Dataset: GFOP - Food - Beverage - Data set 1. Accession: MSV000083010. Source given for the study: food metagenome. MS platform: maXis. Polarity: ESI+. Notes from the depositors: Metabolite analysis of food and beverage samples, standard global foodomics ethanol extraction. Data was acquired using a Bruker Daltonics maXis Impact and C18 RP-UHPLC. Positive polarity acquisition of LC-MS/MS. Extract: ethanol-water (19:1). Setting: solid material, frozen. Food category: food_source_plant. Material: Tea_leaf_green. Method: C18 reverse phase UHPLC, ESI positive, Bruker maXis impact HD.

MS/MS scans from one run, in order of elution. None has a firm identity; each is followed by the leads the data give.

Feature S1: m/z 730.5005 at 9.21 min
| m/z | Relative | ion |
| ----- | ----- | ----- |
| 131.0870 | 3 |  |
| 133.0996 | 5 |  |
| 159.1165 | 4 |  |
| 184.0738 | 14 | C5H15NO4P+ |
| 239.2391 | 5 |  |
| 240.2444 | 3 |  |
| 259.2055 | 6 | C18H27O+ |
| 302.2456 | 3 |  |
| 313.2730 | 6 |  |
| 315.2322 | 10 | C21H31O2+ |
| 316.2388 | 6 |  |
| 333.2433 | 4 | C21H33O3+ |
| 571.3860 | 3 |  |
| 571.4714 | 100 | C37H63O4+ |
| 572.4774 | 39 |  |
| 573.4793 | 8 |  |
| 587.5080 | 3 |  |
| 712.4896 | 3 |  |
Interpretation: Best ion formula, uncertain: C39H73NO9P+.

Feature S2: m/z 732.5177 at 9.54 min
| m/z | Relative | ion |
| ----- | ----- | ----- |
| 135.1169 | 7 | C10H15+ |
| 164.0072 | 5 |  |
| 184.0713 | 27 |  |
| 261.2224 | 11 | C18H29O+ |
| 304.2606 | 13 |  |
| 313.2746 | 5 | C19H37O3+ |
| 317.2477 | 8 | C21H33O2+ |
| 573.4896 | 100 | C37H65O4+ |
| 574.4932 | 40 |  |
| 575.4939 | 15 |  |
| 589.4875 | 6 |  |
| 595.4754 | 5 |  |
Interpretation: Best ion formula, uncertain: C39H75NO9P+.

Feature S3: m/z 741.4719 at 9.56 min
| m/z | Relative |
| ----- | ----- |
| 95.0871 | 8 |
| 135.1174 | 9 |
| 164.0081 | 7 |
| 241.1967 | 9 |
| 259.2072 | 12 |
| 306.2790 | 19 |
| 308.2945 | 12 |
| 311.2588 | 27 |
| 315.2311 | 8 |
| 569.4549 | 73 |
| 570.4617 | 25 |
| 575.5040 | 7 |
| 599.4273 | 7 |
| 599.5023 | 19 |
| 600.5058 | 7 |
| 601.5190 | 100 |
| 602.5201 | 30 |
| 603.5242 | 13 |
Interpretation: Best ion formula, uncertain: C40H70O10P+.

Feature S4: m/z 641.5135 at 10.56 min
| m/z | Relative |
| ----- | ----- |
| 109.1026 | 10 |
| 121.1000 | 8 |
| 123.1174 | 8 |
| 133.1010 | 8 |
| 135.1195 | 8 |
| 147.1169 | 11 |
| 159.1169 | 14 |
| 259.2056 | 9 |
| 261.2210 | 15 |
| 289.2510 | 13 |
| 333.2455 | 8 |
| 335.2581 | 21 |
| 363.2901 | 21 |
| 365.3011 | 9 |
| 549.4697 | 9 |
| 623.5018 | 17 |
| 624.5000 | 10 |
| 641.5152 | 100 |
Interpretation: Ion C41H69O5+, likely [M+H]+ of C41H68O5; structure open.

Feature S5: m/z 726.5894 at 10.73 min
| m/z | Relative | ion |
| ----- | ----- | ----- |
| 184.0736 | 15 | C9H12O4+• |
| 250.2540 | 4 | C17H32N+ |
| 262.2527 | 100 | C18H32N+ |
| 263.2558 | 15 |  |
| 264.2619 | 6 |  |
| 280.2638 | 13 | C18H34NO+ |
| 281.2646 | 5 |  |
| 528.5134 | 7 | C36H66NO+ |
| 529.5242 | 4 |  |
| 546.5264 | 14 | C36H68NO2+ |
| 547.5311 | 7 |  |
| 592.2660 | 3 |  |
| 593.2822 | 5 |  |
| 708.5772 | 12 | C42H78NO7+ (H2O lost) |
| 709.5721 | 4 |  |
Interpretation: Tentatively the lipid HexCer 36:2;O2 (C42H79NO8, [M+H]+).

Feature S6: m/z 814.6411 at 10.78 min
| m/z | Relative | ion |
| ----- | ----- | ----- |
| 184.0734 | 22 | C9H12O4+• |
| 245.2234 | 9 |  |
| 261.2213 | 14 | C18H29O+ |
| 262.2547 | 24 |  |
| 263.2395 | 13 |  |
| 280.2619 | 35 |  |
| 281.2640 | 9 |  |
| 298.2770 | 20 |  |
| 313.2726 | 29 |  |
| 335.2580 | 32 | C21H35O3+ |
| 396.3437 | 9 |  |
| 616.5645 | 24 |  |
| 634.5775 | 100 | C40H76NO4+ |
| 635.5788 | 45 |  |
| 636.5855 | 10 | C44H76O2+• |
| 652.5876 | 56 | C40H78NO5+ |
| 653.5931 | 26 |  |
| 811.6062 | 27 |  |
Interpretation: Tentatively the lipid HexCer 40:2;O4 (C46H87NO10, [M+H]+).

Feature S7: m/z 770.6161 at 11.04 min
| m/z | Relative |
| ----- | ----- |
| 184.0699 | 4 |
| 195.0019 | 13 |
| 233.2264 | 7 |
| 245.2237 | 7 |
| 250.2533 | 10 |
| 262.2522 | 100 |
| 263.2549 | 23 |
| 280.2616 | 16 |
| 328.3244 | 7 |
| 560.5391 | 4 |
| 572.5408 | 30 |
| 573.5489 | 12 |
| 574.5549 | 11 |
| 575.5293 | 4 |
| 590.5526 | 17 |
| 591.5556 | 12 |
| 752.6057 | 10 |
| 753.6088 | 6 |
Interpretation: The ion is C44H84NO9+.

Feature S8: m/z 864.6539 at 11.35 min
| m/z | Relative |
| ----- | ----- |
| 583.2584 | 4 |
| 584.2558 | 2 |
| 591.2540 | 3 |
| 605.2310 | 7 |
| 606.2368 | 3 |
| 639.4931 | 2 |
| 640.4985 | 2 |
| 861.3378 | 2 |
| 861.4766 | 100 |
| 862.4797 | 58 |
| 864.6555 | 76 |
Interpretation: The ion is C48H91NNaO10+. This ion alone may not settle the call. Much of the strong signal is not assigned to this ion.

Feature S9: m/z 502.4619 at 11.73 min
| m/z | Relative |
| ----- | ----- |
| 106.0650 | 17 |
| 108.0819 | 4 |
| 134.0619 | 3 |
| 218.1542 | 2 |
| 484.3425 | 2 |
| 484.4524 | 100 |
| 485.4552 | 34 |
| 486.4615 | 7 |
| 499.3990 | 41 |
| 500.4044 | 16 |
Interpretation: Neutral losses: H2O to 484.4524. Fragments with one fitting formula: 106.0650 C7H8N+. No formula scored well. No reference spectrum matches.
